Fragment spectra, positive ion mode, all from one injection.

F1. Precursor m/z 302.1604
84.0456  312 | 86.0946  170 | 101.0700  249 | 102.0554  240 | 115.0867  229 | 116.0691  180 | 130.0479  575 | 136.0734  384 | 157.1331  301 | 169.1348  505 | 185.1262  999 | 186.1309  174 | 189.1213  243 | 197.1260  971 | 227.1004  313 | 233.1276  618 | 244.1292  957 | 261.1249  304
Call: Fragments with one fitting formula: 102.0554 C4H8NO2+, 101.0700 C4H9N2O+, 84.0456 C4H6NO+. Ranked ion formulas (unconfirmed): C15H20N5O2+ (score 0.15, explains 84%). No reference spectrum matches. Elutes at 130 s.

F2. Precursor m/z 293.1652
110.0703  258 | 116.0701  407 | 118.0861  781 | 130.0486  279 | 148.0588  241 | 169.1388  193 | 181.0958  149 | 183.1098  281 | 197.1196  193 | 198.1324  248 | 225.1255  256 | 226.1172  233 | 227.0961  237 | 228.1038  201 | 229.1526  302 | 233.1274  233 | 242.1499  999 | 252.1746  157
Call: Fragments with one fitting formula: 118.0861 C5H12NO2+, 116.0701 C5H10NO2+. No formula scored well. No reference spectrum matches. Elutes at 142 s.

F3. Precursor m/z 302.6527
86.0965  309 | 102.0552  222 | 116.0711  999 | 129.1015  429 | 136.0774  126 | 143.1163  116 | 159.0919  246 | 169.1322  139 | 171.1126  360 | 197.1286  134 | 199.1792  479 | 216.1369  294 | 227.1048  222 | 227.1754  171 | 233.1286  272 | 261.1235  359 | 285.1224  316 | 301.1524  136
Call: Fragments with one fitting formula: 102.0552 C4H8NO2+, 86.0965 C5H12N+. No formula scored well. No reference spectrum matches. Elutes at 144 s.

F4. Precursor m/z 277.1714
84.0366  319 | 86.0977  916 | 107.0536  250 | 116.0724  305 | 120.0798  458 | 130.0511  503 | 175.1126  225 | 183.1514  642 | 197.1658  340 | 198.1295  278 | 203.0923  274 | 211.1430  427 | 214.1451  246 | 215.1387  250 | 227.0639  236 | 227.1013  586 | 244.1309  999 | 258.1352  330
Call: Fragments with one fitting formula: 116.0724 C5H10NO2+, 86.0977 C5H12N+. No formula scored well. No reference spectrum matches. Elutes at 144 s.

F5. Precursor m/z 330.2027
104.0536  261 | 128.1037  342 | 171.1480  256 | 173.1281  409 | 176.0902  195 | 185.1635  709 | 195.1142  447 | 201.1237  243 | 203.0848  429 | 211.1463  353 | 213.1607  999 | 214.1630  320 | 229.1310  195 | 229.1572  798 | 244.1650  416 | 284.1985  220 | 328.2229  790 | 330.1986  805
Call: Precursor loses CH2O2 to 284.1985. Ion formula probably C15H28N3O5+. A better scan would help confirm this. Elutes at 146 s.

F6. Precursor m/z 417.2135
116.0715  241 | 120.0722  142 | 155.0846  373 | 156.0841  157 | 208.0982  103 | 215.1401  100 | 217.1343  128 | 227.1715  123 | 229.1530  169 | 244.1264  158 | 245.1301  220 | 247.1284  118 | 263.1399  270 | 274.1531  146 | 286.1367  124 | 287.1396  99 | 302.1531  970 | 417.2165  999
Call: Ion C21H29N4O5+, likely [M+H]+ of C21H28N4O5; structure open. A better scan would help confirm this. Elutes at 158 s.

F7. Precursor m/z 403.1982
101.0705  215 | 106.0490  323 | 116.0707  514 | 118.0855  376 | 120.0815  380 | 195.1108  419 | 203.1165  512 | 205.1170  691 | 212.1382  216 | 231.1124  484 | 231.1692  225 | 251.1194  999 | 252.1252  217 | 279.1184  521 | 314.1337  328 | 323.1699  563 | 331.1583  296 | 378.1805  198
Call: Fragments with one fitting formula: 118.0855 C5H12NO2+, 116.0707 C5H10NO2+, 106.0490 C3H8NO3+. Ranked ion formulas (unconfirmed): C20H27N4O5+ (score 0.08, explains 93%). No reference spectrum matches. Elutes at 165 s.

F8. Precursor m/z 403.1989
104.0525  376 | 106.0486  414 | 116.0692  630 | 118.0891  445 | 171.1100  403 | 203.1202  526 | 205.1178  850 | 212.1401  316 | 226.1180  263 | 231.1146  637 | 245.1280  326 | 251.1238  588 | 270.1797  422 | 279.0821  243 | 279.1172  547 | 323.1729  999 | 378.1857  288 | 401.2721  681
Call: Fragments with one fitting formula: 116.0692 C5H10NO2+, 106.0486 C3H8NO3+. No formula scored well. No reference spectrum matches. Elutes at 167 s.

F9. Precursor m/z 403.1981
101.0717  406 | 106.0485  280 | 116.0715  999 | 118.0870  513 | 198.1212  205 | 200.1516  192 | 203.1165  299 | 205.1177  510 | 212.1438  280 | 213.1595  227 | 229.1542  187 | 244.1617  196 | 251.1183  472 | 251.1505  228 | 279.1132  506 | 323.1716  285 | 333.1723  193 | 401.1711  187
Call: Fragments with one fitting formula: 118.0870 C5H12NO2+, 116.0715 C5H10NO2+, 101.0717 C4H9N2O+. No formula scored well. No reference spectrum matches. Elutes at 178 s.

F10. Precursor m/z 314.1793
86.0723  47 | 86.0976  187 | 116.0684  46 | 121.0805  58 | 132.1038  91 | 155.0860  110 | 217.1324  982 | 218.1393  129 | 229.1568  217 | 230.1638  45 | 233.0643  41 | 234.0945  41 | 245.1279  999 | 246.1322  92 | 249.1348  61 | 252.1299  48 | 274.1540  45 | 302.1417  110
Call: Fragments with one fitting formula: 86.0976 C5H12N+. Ranked ion formulas (unconfirmed): C12H28NO8+ (score 0.26, explains 62%). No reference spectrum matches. Elutes at 183 s.

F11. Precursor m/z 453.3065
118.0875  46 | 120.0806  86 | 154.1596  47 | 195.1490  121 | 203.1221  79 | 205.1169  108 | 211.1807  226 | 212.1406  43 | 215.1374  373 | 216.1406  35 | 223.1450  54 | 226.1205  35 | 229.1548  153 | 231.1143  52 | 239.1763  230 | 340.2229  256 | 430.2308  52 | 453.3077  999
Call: Main product ions: 229.1548 C11H21N2O3+, 215.1374 C10H19N2O3+, 211.1807 C12H23N2O+, 195.1490 C11H19N2O+. Ion formula probably C23H41N4O5+. Elutes at 190 s.

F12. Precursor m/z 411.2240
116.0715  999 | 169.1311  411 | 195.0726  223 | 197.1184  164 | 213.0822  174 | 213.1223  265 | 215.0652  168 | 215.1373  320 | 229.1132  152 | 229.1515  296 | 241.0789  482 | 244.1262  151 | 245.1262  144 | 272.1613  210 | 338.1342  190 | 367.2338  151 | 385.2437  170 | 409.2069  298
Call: Precursor loses CO2 to 367.2338. Fragments with one fitting formula: 116.0715 C5H10NO2+. No formula scored well. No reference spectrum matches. Elutes at 195 s.

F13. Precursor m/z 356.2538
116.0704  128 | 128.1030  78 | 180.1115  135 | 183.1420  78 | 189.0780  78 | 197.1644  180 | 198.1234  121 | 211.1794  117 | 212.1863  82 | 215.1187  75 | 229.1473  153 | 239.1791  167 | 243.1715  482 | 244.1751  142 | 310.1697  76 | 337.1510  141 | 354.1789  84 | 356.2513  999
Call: Ion C18H34N3O4+, likely [M+H]+ of C18H33N3O4; structure open. Likely class: Carboxylic acids and derivatives. A better scan would help confirm this. Elutes at 195 s.

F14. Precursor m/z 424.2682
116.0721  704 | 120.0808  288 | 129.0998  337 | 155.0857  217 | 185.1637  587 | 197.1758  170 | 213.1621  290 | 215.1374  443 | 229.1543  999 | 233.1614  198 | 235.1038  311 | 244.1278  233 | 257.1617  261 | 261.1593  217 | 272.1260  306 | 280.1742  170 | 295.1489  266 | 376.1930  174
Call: Fragments with one fitting formula: 116.0721 C5H10NO2+. No formula scored well. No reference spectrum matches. Elutes at 205 s.

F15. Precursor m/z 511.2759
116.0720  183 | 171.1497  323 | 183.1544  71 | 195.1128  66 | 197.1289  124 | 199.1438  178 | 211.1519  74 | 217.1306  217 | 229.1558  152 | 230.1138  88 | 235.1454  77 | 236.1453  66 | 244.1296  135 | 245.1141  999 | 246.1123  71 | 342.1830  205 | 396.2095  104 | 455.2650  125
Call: Fragments with one fitting formula: 116.0720 C5H10NO2+. No formula scored well. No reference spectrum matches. Elutes at 210 s.

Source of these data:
Source: Staphylococcus intermedius
Mass spectrometer: maXis
Study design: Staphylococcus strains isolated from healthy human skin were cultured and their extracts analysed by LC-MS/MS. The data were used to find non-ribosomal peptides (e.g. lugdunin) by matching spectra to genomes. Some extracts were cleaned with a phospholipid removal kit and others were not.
Sample: material: bacterial culture supernatant extract; medium: Tryptic Soy Broth; extract: methanol; setting: healthy human skin isolate
Study: Staphylococcus healthy skin isolates
Repository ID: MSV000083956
